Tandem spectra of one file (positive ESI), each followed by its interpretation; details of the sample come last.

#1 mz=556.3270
dominant: 126.0220 [C2H8NO3S+],201.1616 [C15H21+],236.0589 [C8H14NO5S+],321.2577 [C21H37S+],457.3291,502.2992 [C29H44NO4S+ loss of 3 H2O],520.3065 [C29H46NO5S+ loss of 2 H2O] | intermediate: 159.1171 [C12H15+],161.1326 [C12H17+],175.1476 [C13H19+],213.1611 [C16H21+],215.1780 [C16H23+],264.0902 [C10H18NO5S+],322.2588,340.1569 [C17H26NO4S+],349.2865 [C26H37+],377.2852,458.3318,475.3305,503.3004,504.3132,521.3016
Likely formula C29H49NO7S ([M+H]+, ion C29H50NO7S+). Class: Steroids and steroid derivatives. tR 297 s.
Candidates for C29H49NO7S [M+H]+, with the chance of each: CC(C(=O)CCC(C)C1CCC2C3C(O)CC4CC(O)CCC4(C)C3CCC12C)C(=O)NCCS(=O)(=O)O (in silico), p=0.13; none of these, p=0.87

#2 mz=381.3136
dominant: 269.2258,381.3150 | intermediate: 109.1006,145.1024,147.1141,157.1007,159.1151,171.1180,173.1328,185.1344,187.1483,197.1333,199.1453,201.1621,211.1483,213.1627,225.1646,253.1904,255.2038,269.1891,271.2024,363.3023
Tentative composition C27H41O+. A better scan would help confirm this. tR 299 s.

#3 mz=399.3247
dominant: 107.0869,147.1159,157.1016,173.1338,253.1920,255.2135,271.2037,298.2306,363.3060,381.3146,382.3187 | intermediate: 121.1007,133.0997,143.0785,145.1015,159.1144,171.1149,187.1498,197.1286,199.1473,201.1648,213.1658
Composition C27H43O2+; not identified further. tR 301 s.

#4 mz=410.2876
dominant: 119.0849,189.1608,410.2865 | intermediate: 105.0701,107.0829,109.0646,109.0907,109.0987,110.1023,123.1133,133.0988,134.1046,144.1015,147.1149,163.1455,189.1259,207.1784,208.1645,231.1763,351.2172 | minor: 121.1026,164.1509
Tentative composition C23H40NO5+. Much of the strong signal is not assigned to this ion. tR 302 s.

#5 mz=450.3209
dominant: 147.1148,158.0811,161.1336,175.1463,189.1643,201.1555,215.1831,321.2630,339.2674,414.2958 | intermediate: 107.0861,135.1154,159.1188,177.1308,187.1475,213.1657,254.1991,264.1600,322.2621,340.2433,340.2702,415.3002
Composition C26H44NO5+; not identified further. A better scan would help confirm this. tR 302 s.

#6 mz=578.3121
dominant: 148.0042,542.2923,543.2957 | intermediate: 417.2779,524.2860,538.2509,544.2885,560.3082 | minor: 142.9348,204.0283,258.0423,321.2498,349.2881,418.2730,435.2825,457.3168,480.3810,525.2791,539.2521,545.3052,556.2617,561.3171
Composition C29H49NNaO7S+; not identified further. A better scan would help confirm this. tR 303 s.

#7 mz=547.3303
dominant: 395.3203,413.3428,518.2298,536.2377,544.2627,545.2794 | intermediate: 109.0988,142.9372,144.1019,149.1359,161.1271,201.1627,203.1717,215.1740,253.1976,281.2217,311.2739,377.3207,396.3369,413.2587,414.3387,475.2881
Composition C28H51O8S+; not identified further. A better scan would help confirm this. Much of the strong signal is not assigned to this ion. tR 309 s.

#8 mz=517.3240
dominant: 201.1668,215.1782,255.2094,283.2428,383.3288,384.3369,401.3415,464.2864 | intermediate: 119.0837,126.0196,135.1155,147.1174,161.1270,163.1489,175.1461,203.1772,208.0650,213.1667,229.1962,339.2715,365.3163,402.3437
No formula scored well. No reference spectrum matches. tR 313 s.

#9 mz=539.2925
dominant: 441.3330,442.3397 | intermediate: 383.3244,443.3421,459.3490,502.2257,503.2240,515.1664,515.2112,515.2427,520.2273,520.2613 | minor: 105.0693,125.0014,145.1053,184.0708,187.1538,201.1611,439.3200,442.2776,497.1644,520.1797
Low-mass fragments fit 105.0693 C8H9+. No formula scored well. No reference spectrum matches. tR 314 s.

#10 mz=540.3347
dominant: 201.1626 [C15H21+],379.3001,441.3315 [C29H45O3+ loss of H5NO3S],442.3360,504.3150 [C29H46NO4S+ loss of 2 H2O] | intermediate: 121.0999 [C9H13+],147.1184 [C8H19S+],149.1307 [C11H17+],159.1173,161.1332,173.1316 [C13H17+],175.1481 [C13H19+],189.1651 [C11H25S+],211.1472 [C16H19+],215.1799 [C16H23+],253.1946 [C19H25+],323.2745 [C21H39S+],351.3047,380.3008,459.3436 [C29H47O4+ loss of H3NO2S],505.3177,506.3286
Composition C29H50NO6S+; not identified further. A better scan would help confirm this. tR 320 s.

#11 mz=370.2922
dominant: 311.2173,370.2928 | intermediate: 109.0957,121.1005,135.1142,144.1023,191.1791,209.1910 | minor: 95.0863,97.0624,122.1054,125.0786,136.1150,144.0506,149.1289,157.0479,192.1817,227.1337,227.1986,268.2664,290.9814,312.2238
Composition C21H40NO4+; not identified further. A better scan would help confirm this. tR 320 s.

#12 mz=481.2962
dominant: 107.0844 [C8H11+],126.0224,133.0986,135.1168 [C10H15+],145.1021,147.1184 [C8H19S+],149.1313 [C11H17+],159.1171 [C12H15+],173.1326 [C13H17+],187.1455,199.1487,201.1619 [C15H21+],213.1655 [C13H25S+],215.1791 [C16H23+],253.1919 [C19H25+],255.2082 [C19H27+],257.2263 [C19H29+],271.2069 [C16H31OS+],365.3153,383.3305 [C27H43O+ loss of H2O4S] | intermediate: 163.1493,217.1961 [C13H29S+]
Likely formula C27H48O7S ([M+H-2H2O]+, ion C27H45O5S+). A better scan would help confirm this. tR 321 s.

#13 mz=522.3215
dominant: 126.0218 [C2H8NO3S+],147.1164 [C11H15+],148.0021,159.1172,161.1297,175.1452,201.1626 [C15H21+],215.1805 [C13H27S+],381.3123 [C27H41O+],486.2642,506.3273 | intermediate: 95.0824,135.1183,145.1017,149.1353,173.1316 [C13H17+],187.1478 [C14H19+],189.1639 [C14H21+],203.1801,250.1035,283.2426 [C18H35S+],379.2861 [C20H43O4S+]
Tentative composition C29H48NO5S+. tR 322 s.

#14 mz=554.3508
dominant: 109.1026,126.0186 [C5H4NO3+],145.1022,147.1103,187.1468 [C14H19+],199.1465 [C15H19+],201.1660 [C12H25S+],213.1617 [C16H21+],215.1826 [C13H27S+],227.1771 [C17H23+],241.1925 [C18H25+],253.1932 [C19H25+],255.2111,262.1089 [C11H20NO4S+],283.2446 [C18H35S+],365.3196,366.3214,441.3348,442.3366,504.3155,518.3361,537.2435
Tentative composition C30H52NO6S+. A better scan would help confirm this. tR 324 s.

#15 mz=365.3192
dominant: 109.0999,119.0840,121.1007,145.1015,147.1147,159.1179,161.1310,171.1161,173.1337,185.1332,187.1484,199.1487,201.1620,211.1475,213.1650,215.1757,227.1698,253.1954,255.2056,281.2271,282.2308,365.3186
Tentative composition C27H41+. tR 325 s.

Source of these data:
Source given for the study: animalia
Instrument: maXis
Preparation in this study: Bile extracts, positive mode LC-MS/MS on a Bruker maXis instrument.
Material: bile
Method: positive mode LC-MS/MS, maXis
Study: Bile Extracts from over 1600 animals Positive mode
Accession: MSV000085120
